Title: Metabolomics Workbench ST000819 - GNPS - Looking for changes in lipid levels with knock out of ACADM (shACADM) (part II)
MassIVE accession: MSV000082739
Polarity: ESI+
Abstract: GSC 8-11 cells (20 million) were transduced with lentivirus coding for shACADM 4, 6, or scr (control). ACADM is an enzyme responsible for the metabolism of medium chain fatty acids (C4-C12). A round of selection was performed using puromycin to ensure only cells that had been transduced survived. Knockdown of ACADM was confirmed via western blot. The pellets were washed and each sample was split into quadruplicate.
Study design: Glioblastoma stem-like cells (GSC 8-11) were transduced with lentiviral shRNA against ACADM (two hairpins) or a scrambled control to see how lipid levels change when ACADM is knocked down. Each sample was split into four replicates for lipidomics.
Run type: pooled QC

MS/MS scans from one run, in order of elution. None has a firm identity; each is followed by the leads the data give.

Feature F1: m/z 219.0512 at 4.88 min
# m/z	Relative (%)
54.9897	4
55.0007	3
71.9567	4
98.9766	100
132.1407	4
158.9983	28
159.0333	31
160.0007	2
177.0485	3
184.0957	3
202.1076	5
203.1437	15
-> Likely metal adduct ion.

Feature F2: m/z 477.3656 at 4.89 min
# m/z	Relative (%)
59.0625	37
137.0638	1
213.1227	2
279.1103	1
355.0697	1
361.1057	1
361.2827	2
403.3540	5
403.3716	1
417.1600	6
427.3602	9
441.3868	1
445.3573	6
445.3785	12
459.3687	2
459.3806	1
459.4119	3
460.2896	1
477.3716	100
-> Tentative composition C28H49N2O4+. This ion alone may not settle the call.

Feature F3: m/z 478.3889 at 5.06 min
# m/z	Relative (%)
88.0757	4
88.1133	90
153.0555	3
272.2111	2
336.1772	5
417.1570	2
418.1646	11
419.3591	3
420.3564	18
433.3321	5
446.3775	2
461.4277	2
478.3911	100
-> Tentative composition C29H52NO4+. A better scan would help confirm this.
Fragment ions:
  88.1133 C5H14N+
  433.3321 C27H45O4+ loss of C2H7N
  478.3911 C29H52NO4+ precursor

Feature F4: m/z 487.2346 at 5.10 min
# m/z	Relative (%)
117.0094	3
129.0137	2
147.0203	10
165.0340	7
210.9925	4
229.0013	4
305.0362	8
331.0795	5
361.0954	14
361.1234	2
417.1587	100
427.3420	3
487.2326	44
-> C24H41O6P2+; most likely C24H40O6P2 as [M+H]+. No structure assigned.
Candidates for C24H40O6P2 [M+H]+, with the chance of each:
  CC(C)(C)COP1OCC2(CO1)COP(Oc1ccc(C(C)(C)C)cc1C(C)(C)C)OC2 (in silico) 20%
  not listed 80%
Fragment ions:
  147.0203 C5H8O3P+
  210.9925 C5H9O5P2+
  305.0362 C11H15O6P2+
  361.0954 C15H23O6P2+
  417.1587 C19H31O6P2+ loss of C5H10
  487.2326 C24H41O6P2+ precursor

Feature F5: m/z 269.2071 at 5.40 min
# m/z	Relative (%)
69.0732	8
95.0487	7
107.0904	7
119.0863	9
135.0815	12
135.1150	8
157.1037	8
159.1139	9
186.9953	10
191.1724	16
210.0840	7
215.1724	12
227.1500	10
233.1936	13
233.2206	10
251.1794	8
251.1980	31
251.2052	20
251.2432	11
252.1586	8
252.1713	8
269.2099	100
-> Losses from the precursor: H2O to 251.1980.

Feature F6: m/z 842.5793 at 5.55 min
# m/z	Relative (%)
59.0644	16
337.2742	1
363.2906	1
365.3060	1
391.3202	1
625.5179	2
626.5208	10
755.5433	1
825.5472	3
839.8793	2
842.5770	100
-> Tentative composition C50H76N5O6+. This ion alone may not settle the call.

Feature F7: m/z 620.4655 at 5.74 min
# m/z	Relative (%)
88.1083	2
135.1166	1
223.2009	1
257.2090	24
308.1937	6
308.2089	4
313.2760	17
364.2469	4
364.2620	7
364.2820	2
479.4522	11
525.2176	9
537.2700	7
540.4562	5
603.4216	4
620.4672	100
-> The ion is C33H67NO7P+.

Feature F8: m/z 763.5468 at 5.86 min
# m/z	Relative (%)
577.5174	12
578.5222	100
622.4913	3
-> C41H80O10P+; most likely C41H79O10P as [M+H]+. No structure assigned. Likely class: Glycerophospholipids.
Candidates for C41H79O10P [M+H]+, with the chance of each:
  CCCCCCCCC=CCCCCCCCC(=O)OC(COC(=O)CCCCCCCCCCCCCCC)COP(=O)(O)OCC(O)CCO 50%
  not listed 50%
Fragment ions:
  577.5174 C37H69O4+

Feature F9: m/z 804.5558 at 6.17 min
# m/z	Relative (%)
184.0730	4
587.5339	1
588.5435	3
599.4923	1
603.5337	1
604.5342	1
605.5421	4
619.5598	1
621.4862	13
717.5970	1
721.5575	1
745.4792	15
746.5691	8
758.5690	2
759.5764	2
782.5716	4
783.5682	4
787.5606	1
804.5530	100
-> Likely the lipid PC 38:7 (C46H78NO8P, [M+H]+).
Fragment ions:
  184.0730 C5H15NO4P+
  603.5337 C39H71O4+
  745.4792 C43H70O8P+ loss of C3H9N
  804.5530 C46H79NO8P+ precursor

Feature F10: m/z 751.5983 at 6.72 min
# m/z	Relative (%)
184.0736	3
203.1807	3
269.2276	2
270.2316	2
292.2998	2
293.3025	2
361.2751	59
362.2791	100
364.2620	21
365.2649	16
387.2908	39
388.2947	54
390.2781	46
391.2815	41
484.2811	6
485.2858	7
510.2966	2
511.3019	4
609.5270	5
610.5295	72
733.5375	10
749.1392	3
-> Candidate ion formulas, none certain: C40H84N2O8P+ 0.09.

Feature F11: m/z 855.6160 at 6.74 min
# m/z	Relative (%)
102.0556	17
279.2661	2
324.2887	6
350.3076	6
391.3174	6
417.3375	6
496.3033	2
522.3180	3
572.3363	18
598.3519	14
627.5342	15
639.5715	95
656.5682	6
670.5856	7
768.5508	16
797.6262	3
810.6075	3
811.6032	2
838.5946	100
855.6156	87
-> Losses from the precursor: NH3 to 838.5946. Fragments with one fitting formula: 102.0556 C4H8NO2+.

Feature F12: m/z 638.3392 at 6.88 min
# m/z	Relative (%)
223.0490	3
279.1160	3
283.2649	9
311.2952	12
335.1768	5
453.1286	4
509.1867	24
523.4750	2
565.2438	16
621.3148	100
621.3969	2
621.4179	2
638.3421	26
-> Tentative composition C33H54NO7P2+.
Candidates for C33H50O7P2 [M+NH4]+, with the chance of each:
  CC(C)(C)c1ccc(OP2OCC3(CO2)COP(=O)(Oc2ccc(C(C)(C)C)cc2C(C)(C)C)OC3)c(C(C)(C)C)c1 39%
  not listed 61%
Fragment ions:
  283.2649 C18H35O2+
  311.2952 C20H39O2+
  509.1867 C25H35O7P2+
  565.2438 C29H43O7P2+ loss of C4H11N
  621.3148 C33H51O7P2+ loss of NH3
  638.3421 C33H54NO7P2+ precursor

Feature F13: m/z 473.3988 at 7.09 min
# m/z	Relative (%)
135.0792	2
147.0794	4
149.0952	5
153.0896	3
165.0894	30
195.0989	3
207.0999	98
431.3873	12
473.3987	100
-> The ion is C31H53O3+. A better scan would help confirm this.

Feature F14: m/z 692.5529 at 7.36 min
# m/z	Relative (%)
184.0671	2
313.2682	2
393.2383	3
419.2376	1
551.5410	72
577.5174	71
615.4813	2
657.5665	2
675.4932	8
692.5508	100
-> Likely inorganic or metal-containing ion.

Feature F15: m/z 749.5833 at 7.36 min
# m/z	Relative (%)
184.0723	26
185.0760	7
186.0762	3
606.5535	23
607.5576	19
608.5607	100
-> Losses from the precursor: C2H8NO4P to 608.5607. Candidate ion formulas, none certain: C40H82N2O8P+ 0.08.

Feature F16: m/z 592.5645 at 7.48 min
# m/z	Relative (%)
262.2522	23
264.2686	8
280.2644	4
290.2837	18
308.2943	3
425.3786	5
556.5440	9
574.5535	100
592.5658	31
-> A weak lead: Cer 38:2;O2, C38H73NO3, [M+H]+.
Fragment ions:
  262.2522 C18H32N+
  264.2686 C18H34N+
  290.2837 C20H36N+
  556.5440 C38H70NO+ loss of 2 H2O
  574.5535 C38H72NO2+ loss of H2O
  592.5658 C38H74NO3+ precursor

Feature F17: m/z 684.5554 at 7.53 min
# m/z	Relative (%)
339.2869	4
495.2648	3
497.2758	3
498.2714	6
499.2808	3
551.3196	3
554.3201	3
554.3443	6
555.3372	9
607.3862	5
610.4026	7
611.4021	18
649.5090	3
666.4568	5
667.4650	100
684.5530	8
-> Tentative composition C43H74NO5+. Some main peaks are unassigned, so the spectrum may be mixed.

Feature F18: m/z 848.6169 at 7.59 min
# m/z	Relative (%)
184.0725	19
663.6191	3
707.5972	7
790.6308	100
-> The ion is C49H87NO8P+.

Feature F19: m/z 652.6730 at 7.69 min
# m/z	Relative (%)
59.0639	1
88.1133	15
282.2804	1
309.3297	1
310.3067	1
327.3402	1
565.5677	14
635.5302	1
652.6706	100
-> Fragments with one fitting formula: 88.1133 C5H14N+. Candidate ion formulas, none certain: C46H86N+ 0.57.

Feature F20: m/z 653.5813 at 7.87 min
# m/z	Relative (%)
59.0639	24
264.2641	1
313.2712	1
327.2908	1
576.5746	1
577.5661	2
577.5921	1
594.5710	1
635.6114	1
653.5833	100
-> The ion is C39H77N2O5+. This ion alone may not settle the call.

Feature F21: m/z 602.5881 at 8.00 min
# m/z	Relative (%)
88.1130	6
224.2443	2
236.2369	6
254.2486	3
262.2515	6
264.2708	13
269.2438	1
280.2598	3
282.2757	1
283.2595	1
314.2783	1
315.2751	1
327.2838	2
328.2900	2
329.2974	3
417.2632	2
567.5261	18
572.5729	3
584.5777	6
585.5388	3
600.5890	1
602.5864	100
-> Tentative composition C40H76NO2+.

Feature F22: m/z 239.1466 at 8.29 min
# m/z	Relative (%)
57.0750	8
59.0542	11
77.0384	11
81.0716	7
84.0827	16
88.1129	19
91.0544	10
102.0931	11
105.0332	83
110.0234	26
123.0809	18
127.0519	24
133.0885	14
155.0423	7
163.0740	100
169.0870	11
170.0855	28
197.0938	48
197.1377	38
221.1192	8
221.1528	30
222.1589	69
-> Fragments with one fitting formula: 91.0544 C7H7+, 77.0384 C6H5+.
